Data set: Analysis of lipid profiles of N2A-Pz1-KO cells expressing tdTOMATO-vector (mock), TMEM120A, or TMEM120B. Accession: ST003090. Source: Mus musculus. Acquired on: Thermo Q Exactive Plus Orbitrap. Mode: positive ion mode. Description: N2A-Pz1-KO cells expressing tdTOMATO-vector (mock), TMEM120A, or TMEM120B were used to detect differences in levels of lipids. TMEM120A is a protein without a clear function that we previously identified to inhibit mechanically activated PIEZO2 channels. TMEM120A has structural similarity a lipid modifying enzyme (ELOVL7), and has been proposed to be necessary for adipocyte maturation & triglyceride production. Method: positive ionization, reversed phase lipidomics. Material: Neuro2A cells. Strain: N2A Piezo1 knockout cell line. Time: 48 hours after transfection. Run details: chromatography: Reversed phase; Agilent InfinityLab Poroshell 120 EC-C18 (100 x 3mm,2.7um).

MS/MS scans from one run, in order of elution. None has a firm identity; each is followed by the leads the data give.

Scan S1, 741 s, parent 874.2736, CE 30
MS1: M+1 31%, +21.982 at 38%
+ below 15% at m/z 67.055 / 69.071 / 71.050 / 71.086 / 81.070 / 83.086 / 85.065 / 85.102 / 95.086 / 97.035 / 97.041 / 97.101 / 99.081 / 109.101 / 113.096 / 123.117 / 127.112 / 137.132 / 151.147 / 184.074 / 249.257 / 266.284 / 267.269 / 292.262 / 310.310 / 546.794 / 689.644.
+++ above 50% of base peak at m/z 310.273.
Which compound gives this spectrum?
By mass alone: 113.096 C7H13O+, 109.101 C8H13+, 99.081 C6H11O+, 97.101 C7H13+, 95.086 C7H11+, 83.086 C6H11+, 81.070 C6H9+, 71.086 C5H11+. Formula: undetermined. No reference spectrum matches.

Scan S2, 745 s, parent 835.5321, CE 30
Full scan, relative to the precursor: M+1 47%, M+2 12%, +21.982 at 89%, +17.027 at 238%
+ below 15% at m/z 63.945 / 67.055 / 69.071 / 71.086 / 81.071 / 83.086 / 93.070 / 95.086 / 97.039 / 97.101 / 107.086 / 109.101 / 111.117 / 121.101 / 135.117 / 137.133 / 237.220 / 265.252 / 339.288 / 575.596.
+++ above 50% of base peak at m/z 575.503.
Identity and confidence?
Ion formula C43H80O13P+; adduct and structure open.

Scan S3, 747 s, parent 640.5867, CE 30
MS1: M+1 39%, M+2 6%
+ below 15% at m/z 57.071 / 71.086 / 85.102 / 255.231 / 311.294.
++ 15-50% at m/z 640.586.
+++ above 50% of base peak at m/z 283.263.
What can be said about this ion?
Ion formula C39H78NO5+; adduct and structure open.

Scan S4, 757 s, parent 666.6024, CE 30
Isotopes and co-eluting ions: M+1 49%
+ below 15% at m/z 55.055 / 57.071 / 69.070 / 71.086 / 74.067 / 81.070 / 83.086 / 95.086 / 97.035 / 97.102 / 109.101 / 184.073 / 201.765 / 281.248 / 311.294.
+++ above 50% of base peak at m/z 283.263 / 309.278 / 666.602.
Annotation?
Ion formula C41H80NO5+; adduct and structure open.

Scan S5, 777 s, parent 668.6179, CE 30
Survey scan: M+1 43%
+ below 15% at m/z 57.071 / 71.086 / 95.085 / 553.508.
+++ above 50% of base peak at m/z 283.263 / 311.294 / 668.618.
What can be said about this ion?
Ion formula C41H82NO5+; adduct and structure open.

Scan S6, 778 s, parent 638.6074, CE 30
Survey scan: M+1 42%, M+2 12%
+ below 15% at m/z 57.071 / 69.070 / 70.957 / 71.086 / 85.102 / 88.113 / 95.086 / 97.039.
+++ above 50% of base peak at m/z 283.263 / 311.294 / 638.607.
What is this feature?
Ion formula C40H80NO4+; adduct and structure open.

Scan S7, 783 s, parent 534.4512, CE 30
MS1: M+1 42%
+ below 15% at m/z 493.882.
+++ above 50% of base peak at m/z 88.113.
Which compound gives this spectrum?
By mass alone: 88.113 C5H14N+. Tentative formulas, best first: C33H60NO4+ (58% of fragment height). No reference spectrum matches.

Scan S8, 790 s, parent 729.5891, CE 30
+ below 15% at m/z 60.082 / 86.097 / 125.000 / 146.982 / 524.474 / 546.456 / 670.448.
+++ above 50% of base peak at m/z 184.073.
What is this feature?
Ion C41H82N2O6P+, likely [M+H]+ of C41H81N2O6P; structure open. Class: Sphingolipids. The spectrum may be mixed.
Assigned peaks: 86.097 C5H12N+; 125.000 C2H6O4P+; 184.073 C5H15NO4P+

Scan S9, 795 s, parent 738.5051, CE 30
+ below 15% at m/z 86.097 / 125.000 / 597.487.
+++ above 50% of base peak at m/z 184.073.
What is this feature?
Best ion formula, uncertain: C39H74NNaO8P+. Class: Glycerophospholipids. Another ion of the same compound would help confirm this. The spectrum may be mixed.
Assigned peaks: 86.097 C5H12N+

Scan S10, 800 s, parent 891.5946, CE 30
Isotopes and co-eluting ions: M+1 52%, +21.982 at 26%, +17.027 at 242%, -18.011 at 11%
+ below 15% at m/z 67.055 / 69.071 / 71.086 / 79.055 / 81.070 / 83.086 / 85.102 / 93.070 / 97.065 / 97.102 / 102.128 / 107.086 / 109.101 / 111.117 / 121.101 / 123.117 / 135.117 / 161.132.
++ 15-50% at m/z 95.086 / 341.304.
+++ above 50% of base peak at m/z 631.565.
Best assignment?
Ion formula C47H88O13P+; adduct and structure open.

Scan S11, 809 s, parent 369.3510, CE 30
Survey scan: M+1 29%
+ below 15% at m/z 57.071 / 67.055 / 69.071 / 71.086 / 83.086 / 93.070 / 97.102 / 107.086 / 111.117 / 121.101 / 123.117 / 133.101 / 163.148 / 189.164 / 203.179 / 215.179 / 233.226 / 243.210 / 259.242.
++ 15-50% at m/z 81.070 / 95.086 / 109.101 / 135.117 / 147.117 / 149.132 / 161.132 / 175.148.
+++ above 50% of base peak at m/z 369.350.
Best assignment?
By mass alone: 123.117 C9H15+, 121.101 C9H13+, 111.117 C8H15+, 109.101 C8H13+, 107.086 C8H11+, 97.102 C7H13+, 95.086 C7H11+, 93.070 C7H9+, 83.086 C6H11+, 81.070 C6H9+. Formula: undetermined. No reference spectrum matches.

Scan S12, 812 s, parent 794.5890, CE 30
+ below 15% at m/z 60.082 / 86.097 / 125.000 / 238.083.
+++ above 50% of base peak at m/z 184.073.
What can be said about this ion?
Ion C42H85NO10P+, likely [M+H]+ of C42H84NO10P; structure open. The spectrum may be mixed.
Assigned peaks: 86.097 C5H12N+; 184.073 C5H15NO4P+

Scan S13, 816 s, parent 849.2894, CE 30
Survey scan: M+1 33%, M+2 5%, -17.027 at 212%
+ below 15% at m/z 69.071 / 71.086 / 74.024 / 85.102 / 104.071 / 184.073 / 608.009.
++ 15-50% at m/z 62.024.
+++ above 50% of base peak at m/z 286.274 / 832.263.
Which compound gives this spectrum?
By mass alone: 85.102 C6H13+, 74.024 C2H4NO2+, 71.086 C5H11+. Formula: undetermined. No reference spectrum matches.

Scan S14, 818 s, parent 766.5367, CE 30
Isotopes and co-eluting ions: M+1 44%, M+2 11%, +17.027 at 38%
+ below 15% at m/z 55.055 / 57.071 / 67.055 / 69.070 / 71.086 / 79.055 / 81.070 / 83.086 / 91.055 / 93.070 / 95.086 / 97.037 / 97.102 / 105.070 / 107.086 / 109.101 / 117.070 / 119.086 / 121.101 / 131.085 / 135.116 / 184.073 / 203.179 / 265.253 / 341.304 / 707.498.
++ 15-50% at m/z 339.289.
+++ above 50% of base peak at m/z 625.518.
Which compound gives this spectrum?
Ion formula C43H77NO8P+; adduct and structure open.

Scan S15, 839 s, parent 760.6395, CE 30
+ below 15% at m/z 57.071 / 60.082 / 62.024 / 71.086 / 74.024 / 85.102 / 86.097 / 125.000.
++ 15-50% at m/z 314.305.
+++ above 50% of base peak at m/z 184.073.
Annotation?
[M+H]+ of SM 38:1;O2, C43H87N2O6P. What was isolated is the M+1 isotope of that ion. The spectrum may be mixed.

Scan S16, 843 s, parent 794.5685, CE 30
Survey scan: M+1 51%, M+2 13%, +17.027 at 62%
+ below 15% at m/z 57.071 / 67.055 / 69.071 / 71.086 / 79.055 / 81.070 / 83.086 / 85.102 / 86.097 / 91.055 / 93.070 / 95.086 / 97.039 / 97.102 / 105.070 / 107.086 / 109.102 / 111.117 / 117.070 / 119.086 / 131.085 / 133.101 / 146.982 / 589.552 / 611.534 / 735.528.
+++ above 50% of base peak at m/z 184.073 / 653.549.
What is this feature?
Ion formula C45H81NO8P+; adduct and structure open. Class: Glycerophospholipids.
Assigned peaks: 57.071 C4H9+; 67.055 C5H7+; 69.071 C5H9+; 71.086 C5H11+; 79.055 C6H7+; 81.070 C6H9+; 83.086 C6H11+; 85.102 C6H13+; 86.097 C5H12N+; 91.055 C7H7+; 93.070 C7H9+; 95.086 C7H11+; 97.102 C7H13+; 105.070 C8H9+; 109.102 C8H13+; 119.086 C9H11+; 131.085 C10H11+; 184.073 C5H15NO4P+

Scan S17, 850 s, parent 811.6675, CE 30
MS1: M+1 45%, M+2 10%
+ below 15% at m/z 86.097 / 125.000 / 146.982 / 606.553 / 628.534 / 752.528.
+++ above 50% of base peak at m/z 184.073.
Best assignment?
Likely the lipid SM 42:3;O2 (C47H91N2O6P, [M+H]+).
Assigned peaks: 86.097 C5H12N+; 125.000 C2H6O4P+; 184.073 C5H15NO4P+

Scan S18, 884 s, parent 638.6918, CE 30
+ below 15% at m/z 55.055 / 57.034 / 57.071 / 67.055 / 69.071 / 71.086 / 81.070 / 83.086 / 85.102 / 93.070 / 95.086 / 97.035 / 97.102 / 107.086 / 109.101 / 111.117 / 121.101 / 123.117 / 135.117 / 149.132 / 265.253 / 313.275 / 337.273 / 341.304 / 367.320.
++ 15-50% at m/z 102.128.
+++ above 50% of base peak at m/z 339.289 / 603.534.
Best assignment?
By mass alone: 135.117 C10H15+, 121.101 C9H13+, 109.101 C8H13+, 102.128 C6H16N+, 97.102 C7H13+, 95.086 C7H11+, 83.086 C6H11+, 81.070 C6H9+. Formula: undetermined. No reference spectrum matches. The spectrum may be mixed.

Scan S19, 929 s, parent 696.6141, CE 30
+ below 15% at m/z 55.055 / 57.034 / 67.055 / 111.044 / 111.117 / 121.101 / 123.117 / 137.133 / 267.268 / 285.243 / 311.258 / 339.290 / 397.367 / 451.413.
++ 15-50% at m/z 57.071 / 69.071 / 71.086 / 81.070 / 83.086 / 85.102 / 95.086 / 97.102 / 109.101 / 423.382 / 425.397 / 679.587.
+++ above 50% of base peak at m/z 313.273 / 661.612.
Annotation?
By mass alone: 137.133 C10H17+, 123.117 C9H15+, 121.101 C9H13+, 111.117 C8H15+, 111.044 C6H7O2+, 109.101 C8H13+, 97.102 C7H13+, 95.086 C7H11+, 85.102 C6H13+, 83.086 C6H11+, 81.070 C6H9+. Formula: undetermined. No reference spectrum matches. The spectrum may be mixed.
